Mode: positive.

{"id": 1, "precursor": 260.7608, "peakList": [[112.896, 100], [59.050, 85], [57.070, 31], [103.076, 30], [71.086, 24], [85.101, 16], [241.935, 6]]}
Formula: undetermined. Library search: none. The spectrum may be mixed. Retention time: 22.1 min. Energy setting: 35.

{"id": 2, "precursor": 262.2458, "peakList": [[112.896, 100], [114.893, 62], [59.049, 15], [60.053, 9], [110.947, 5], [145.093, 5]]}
The ion is C15H33O3+. The selected precursor is its M+1 isotope peak. The spectrum may be mixed. Retention time: 22.1 min. Energy setting: 35.

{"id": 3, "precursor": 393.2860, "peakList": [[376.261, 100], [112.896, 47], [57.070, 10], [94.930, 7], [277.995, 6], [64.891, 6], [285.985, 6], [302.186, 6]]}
Neutral losses: NH3 to 376.261. Formula: undetermined. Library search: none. Retention time: 22.1 min. Energy setting: 35.

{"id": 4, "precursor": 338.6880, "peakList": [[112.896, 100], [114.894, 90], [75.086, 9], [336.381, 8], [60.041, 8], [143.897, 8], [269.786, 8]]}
Reads as inorganic or metal-containing ion. Retention time: 22.1 min. Energy setting: 35.

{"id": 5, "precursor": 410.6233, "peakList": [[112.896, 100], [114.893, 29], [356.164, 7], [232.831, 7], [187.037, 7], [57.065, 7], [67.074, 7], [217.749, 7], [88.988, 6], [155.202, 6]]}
Reads as inorganic or metal-containing ion. Retention time: 22.1 min. Energy setting: 35.

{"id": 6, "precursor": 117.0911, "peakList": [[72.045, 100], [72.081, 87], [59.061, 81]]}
Ion formula probably C6H13O2+. May be an in-source fragment. Much of the strong signal is not assigned to this ion. Retention time: 22.1 min. Energy setting: 35.

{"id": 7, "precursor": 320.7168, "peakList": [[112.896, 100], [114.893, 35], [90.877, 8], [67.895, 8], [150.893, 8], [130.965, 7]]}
Reads as inorganic or metal-containing ion. Retention time: 22.1 min. Energy setting: 35.

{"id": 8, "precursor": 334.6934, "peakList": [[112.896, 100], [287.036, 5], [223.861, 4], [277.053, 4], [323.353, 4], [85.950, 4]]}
Reads as inorganic or metal-containing ion. Retention time: 22.1 min. Energy setting: 35.

{"id": 9, "precursor": 171.1492, "peakList": [[72.045, 100, "C3H6NO+ (C6H13N lost)"], [171.150, 40, "precursor"], [89.071, 39, "C3H9N2O+ (C6H10 lost)"], [112.896, 31], [55.055, 23, "C4H7+ (C5H12N2O lost)"], [83.086, 20, "C6H11+ (C3H8N2O lost)"], [143.888, 15], [62.995, 15]]}
Tentatively 3-Cyclohexyl-1,1-dimethylurea, CN(C)C(=O)NC1CCCCC1 (C9H18N2O, [M+H]+). Retention time: 22.1 min. Energy setting: 35.
Candidates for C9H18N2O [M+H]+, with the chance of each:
  0.59 3-Cyclohexyl-1,1-dimethylurea, CN(C)C(=O)NC1CCCCC1
  0.05 N,N,4,4,6-pentamethyl-5,6-dihydro-1,3-oxazin-2-amine, CC1CC(C)(C)N=C(N(C)C)O1
  0.36 none of these

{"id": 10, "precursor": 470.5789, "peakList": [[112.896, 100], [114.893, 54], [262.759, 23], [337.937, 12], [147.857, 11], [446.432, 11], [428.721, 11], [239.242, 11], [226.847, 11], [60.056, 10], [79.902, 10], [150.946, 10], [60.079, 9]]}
Reads as inorganic or metal-containing ion. Retention time: 22.1 min. Energy setting: 35.

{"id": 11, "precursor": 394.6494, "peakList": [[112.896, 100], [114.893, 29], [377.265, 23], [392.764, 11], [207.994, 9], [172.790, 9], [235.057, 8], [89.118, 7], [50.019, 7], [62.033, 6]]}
Reads as inorganic or metal-containing ion. This scan alone may not settle the call. Retention time: 22.1 min. Energy setting: 35.

{"id": 12, "precursor": 250.2014, "peakList": [[57.034, 100, "C3H5O+ (C9H23NO3 lost)"], [59.050, 31, "C3H7O+ (C9H21NO3 lost)"], [99.081, 12, "C6H11O+ (C6H17NO3 lost)"], [157.123, 10, "C9H17O2+ (C3H11NO2 lost)"], [190.035, 7], [217.768, 7], [64.913, 7], [64.893, 7], [115.076, 7, "C6H11O2+ (C6H17NO2 lost)"], [182.113, 6], [62.051, 6], [109.889, 6]]}
Ion formula probably C12H28NO4+. Retention time: 22.1 min. Energy setting: 35.
Candidates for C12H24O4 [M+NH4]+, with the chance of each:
  0.31 C=CCOCC(C)OCC(C)OCC(C)O
  0.05 2-[2-(2-prop-2-enoxypropoxy)propoxy]propan-1-ol, C=CCOC(C)COC(C)COC(C)CO
  0.64 none of these

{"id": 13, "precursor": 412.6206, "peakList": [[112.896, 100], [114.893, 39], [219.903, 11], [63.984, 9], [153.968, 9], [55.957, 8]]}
Reads as inorganic or metal-containing ion. Retention time: 22.1 min. Energy setting: 35.

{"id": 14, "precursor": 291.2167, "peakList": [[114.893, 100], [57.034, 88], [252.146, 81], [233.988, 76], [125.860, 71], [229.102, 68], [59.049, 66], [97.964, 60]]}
Ion formula probably C15H31O5+. This scan alone may not settle the call. Much of the strong signal is not assigned to this ion. Retention time: 22.1 min. Energy setting: 35.

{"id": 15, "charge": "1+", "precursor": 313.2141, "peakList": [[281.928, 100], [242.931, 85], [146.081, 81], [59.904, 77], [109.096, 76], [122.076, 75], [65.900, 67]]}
The ion is C16H34KO3+. This ion alone may not settle the call. Much of the strong signal is not assigned to this ion. Retention time: 22.1 min. Energy setting: 35.

{"id": 16, "precursor": 174.1602, "peakList": [[100.076, 100, "C5H10NO+ (C3H10N2 lost)"], [174.161, 29, "precursor"], [157.134, 13, "C8H17N2O+ (NH3 lost)"], [117.939, 13], [62.041, 11], [126.104, 10, "C6H12N3+ (C2H8O lost)"], [114.010, 10], [131.137, 10]]}
Likely formula C8H19N3O ([M+H]+, ion C8H20N3O+). Likely class: Carboxylic acids and derivatives. Retention time: 22.1 min. Energy setting: 35.

{"id": 17, "precursor": 261.2425, "peakList": [[112.896, 100], [59.050, 86, "C3H7O+"], [57.070, 34, "C4H9+"], [71.086, 27, "C5H11+ (C10H22O3 lost)"], [103.076, 26, "C5H11O2+ (C10H22O lost)"], [85.101, 15, "C6H13+ (C9H20O3 lost)"], [103.072, 5], [82.869, 5], [53.073, 4]]}
Likely formula C15H32O3 ([M+H]+, ion C15H33O3+). Likely class: Organooxygen compounds. Retention time: 22.1 min. Energy setting: 35.
Candidates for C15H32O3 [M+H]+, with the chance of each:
  0.45 1-[2-(2-methoxyethoxy)ethoxy]decane, CCCCCCCCCCOCCOCCOC
  0.55 none of these

{"id": 18, "charge": "1+", "precursor": 278.2690, "peakList": [[59.050, 100, "C3H7O+"], [103.076, 68, "C5H11O2+ (C10H25NO lost)"], [57.070, 38, "C4H9+"], [71.086, 30, "C5H11+"], [85.102, 26, "C6H13+ (C9H23NO3 lost)"], [121.086, 16, "C5H13O3+ (C10H23N lost)"], [219.058, 11], [201.047, 5], [149.024, 4]]}
Tentatively 1-[2-(2-methoxyethoxy)ethoxy]decane, CCCCCCCCCCOCCOCCOC or a related isomer (C15H32O3, [M+NH4]+). Likely class: Organooxygen compounds. Retention time: 22.1 min. Energy setting: 35.
Candidates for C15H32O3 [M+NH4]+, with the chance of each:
  0.52 1-[2-(2-methoxyethoxy)ethoxy]decane, CCCCCCCCCCOCCOCCOC
  0.04 2-(1-decoxypropan-2-yloxy)ethanol, CCCCCCCCCCOCC(C)OCCO
  0.44 none of these

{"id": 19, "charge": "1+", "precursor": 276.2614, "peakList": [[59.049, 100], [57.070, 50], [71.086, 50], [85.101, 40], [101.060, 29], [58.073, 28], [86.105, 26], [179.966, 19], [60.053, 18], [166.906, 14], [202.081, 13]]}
Likely formula C16H34O3 ([M+H]+, ion C16H35O3+). The selected precursor is its M+1 isotope peak. Retention time: 22.1 min. Energy setting: 35.

{"id": 20, "charge": "1+", "precursor": 80.0496, "peakList": [[80.050, 100, "precursor"], [53.039, 10, "C4H5+ (HCN lost)"], [60.943, 2]]}
The ion is C5H6N+. This scan alone may not settle the call. Retention time: 22.1 min. Energy setting: 35.

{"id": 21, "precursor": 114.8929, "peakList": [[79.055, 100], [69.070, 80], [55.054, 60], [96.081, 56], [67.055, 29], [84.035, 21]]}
Formula: undetermined. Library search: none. Retention time: 22.1 min. Energy setting: 35.

{"id": 22, "charge": "1+", "precursor": 251.1853, "peakList": [[59.050, 100, "C3H7O+ (C9H20O4 lost)"], [57.034, 16, "C3H5O+ (C9H22O4 lost)"], [117.091, 10, "C6H13O2+ (C6H14O3 lost)"], [114.894, 9], [68.012, 7], [51.924, 7], [164.215, 6], [96.025, 5]]}
Tentatively Tetrapropylene glycol, CC(O)COC(C)COC(C)COC(C)CO or a related isomer (C12H26O5, [M+H]+). Likely class: Organooxygen compounds. Retention time: 22.1 min. Energy setting: 35.
Candidates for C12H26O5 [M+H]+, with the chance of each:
  0.32 Tetrapropylene glycol, CC(O)COC(C)COC(C)COC(C)CO
  0.07 CC(O)COCC(C)OC(C)COCC(C)O
  0.06 1-[2-[2-(2-hydroxypropoxy)propoxy]propoxy]propan-2-ol, CC(O)COCC(C)OCC(C)OCC(C)O
  0.04 3-[3-[3-(3-hydroxypropoxy)propoxy]propoxy]propan-1-ol, OCCCOCCCOCCCOCCCO
  0.51 none of these

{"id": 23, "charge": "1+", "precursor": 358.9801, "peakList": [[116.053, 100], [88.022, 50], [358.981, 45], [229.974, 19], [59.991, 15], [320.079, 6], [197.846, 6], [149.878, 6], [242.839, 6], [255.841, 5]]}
Probably not a sample metabolite as such: aluminium adduct ion, AlC15H8O7S+. Retention time: 22.1 min. Energy setting: 35.

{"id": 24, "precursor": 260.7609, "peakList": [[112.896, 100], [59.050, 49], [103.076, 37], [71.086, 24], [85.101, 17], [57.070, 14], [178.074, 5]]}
Formula: undetermined. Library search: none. The spectrum may be mixed. Retention time: 22.1 min. Energy setting: 35.

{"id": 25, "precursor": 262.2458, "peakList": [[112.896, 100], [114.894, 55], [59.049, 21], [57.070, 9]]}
The ion is C15H33O3+. The selected precursor is its M+1 isotope peak. The spectrum may be mixed. Retention time: 22.2 min. Energy setting: 35.

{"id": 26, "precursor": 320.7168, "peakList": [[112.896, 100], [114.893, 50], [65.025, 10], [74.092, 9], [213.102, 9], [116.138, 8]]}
Reads as inorganic or metal-containing ion. This scan alone may not settle the call. Retention time: 22.2 min. Energy setting: 35.

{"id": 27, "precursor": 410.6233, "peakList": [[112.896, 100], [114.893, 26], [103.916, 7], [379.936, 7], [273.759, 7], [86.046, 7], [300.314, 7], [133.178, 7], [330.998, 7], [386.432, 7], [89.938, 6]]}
Reads as inorganic or metal-containing ion. Retention time: 22.2 min. Energy setting: 35.

{"id": 28, "precursor": 393.2860, "peakList": [[376.261, 100, "C21H34N3O3+ (NH3 lost)"], [112.896, 41], [302.187, 8], [57.070, 7, "C4H9+"], [368.427, 6], [292.203, 6, "C16H26N3O2+ (C5H11NO lost)"], [123.891, 6], [359.970, 6], [108.860, 6], [152.919, 5]]}
Ion formula probably C21H37N4O3+. This scan alone may not settle the call. Retention time: 22.2 min. Energy setting: 35.

{"id": 29, "precursor": 171.1492, "peakList": [[72.045, 100, "C3H6NO+ (C6H13N lost)"], [171.150, 68, "precursor"], [89.071, 48, "C3H9N2O+ (C6H10 lost)"], [112.896, 36], [55.055, 27, "C4H7+ (C5H12N2O lost)"], [96.922, 25], [83.086, 22, "C6H11+ (C3H8N2O lost)"]]}
Tentatively 3-Cyclohexyl-1,1-dimethylurea, CN(C)C(=O)NC1CCCCC1 (C9H18N2O, [M+H]+). Retention time: 22.2 min. Energy setting: 35.
Candidates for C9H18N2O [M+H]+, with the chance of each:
  0.59 3-Cyclohexyl-1,1-dimethylurea, CN(C)C(=O)NC1CCCCC1
  0.05 N,N,4,4,6-pentamethyl-5,6-dihydro-1,3-oxazin-2-amine, CC1CC(C)(C)N=C(N(C)C)O1
  0.36 none of these

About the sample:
Organism or sample type: Vibrio cholerae
Mass spectrometer: Thermo Fusion Orbitrap
Sample: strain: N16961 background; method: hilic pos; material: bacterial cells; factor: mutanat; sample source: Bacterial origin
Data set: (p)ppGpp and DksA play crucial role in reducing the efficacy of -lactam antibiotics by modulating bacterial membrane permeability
